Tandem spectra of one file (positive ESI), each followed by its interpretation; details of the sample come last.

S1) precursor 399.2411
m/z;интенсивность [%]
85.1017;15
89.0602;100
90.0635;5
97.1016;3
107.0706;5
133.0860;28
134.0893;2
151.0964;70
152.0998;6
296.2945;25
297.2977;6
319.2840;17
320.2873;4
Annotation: Assigned ions: 319.2840 C18H39O4+, 151.0964 C6H15O4+, 89.0602 C4H9O2+, 85.1017 C6H13+. Tentatively 2-[2-(2-dodecoxyethoxy)ethoxy]ethyl hydrogen sulfate, CCCCCCCCCCCCOCCOCCOCCOS(=O)(=O)O or a related isomer (C18H38O7S, [M+H]+). Likely class: Organic sulfuric acids and derivatives. Retention 5.3 min.
Possible structures for C18H38O7S [M+H]+ (probability): 0.63 2-[2-(2-dodecoxyethoxy)ethoxy]ethyl hydrogen sulfate, CCCCCCCCCCCCOCCOCCOCCOS(=O)(=O)O | 0.37 other

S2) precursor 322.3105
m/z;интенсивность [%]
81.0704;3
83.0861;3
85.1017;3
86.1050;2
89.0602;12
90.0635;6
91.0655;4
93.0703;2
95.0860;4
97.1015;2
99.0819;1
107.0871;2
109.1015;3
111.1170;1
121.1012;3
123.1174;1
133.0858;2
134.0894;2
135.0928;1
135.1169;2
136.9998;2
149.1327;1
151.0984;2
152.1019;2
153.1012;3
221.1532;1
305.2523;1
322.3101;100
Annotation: Composition C21H40NO+; not identified further. This ion alone may not settle the call. Retention 5.3 min.

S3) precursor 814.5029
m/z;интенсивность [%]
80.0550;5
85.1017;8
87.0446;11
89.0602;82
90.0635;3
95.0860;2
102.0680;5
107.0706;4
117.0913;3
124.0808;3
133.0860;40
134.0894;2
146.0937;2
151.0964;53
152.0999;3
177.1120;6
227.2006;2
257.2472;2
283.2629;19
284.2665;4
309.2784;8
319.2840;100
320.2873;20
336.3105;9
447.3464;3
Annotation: Tentatively 2-[2-(2-dodecoxyethoxy)ethoxy]ethyl hydrogen sulfate, CCCCCCCCCCCCOCCOCCOCCOS(=O)(=O)O or a related isomer (C18H38O7S, [2M+NH4]+). Likely class: Organic sulfuric acids and derivatives. This ion alone may not settle the call. Retention 5.3 min.

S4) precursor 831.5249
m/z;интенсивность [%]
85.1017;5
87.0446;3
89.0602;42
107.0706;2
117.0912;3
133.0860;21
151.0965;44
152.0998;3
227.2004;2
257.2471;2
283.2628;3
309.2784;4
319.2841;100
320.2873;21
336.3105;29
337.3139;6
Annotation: Low-mass fragments fit 89.0602 C4H9O2+. Retention 5.3 min.

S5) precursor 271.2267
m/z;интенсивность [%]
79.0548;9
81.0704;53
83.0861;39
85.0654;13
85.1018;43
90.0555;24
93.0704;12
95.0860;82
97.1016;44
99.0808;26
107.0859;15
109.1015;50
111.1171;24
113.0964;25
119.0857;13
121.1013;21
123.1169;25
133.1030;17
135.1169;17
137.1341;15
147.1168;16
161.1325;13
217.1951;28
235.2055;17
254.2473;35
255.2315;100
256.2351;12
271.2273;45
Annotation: Assigned ions: 109.1015 C8H13+, 95.0860 C7H11+, 81.0704 C6H9+. Composition C16H31O3+; not identified further. Retention 5.3 min.

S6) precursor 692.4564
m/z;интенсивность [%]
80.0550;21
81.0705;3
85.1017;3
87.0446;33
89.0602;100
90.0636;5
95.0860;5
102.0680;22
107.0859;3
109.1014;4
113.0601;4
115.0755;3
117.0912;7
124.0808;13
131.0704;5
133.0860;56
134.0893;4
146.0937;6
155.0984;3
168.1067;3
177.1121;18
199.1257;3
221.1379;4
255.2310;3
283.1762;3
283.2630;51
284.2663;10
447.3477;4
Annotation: Ion formula probably C35H66NO12+. A better scan would help confirm this. Retention 5.3 min.
Possible structures for C35H62O12 [M+NH4]+ (probability): 0.17 CCCCCCCCCc1ccc(OCCOCCOCCOCCOCCOCCOCCOCCOCCOCC(=O)O)cc1 | 0.83 other

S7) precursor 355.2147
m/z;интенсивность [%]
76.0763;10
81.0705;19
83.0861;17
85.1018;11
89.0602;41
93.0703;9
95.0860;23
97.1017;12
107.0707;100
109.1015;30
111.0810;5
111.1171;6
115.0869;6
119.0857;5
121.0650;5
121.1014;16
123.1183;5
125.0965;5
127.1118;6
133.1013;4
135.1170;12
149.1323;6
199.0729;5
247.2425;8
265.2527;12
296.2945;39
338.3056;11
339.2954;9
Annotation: Tentatively 2-(2-dodecoxyethoxy)ethyl hydrogen sulfate, CCCCCCCCCCCCOCCOCCOS(=O)(=O)O or a related isomer (C16H34O6S, [M+H]+). Retention 5.3 min.
Possible structures for C16H34O6S [M+H]+ (probability): 0.53 2-(2-dodecoxyethoxy)ethyl hydrogen sulfate, CCCCCCCCCCCCOCCOCCOS(=O)(=O)O | 0.47 other

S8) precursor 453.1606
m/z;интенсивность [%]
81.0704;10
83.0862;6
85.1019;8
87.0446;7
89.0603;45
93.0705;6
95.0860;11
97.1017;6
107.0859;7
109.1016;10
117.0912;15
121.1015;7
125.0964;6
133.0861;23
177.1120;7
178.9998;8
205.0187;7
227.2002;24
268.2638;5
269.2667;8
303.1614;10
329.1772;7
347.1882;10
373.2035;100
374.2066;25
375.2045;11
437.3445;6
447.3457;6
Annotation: Peaks explained: 117.0912 C6H13O2+, 95.0860 C7H11+. Ion formula probably C26H26N2NaO2S+. Some main peaks are unassigned, so the spectrum may be mixed. Retention 5.3 min.

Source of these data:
Listed for the study as a whole: Homo sapiens, environmental samples
Instrument: Orbitrap (Q-Exactive)
Preparation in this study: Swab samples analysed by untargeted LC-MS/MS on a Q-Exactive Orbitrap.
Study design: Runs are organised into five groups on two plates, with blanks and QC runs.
This injection: material: swab
Accession: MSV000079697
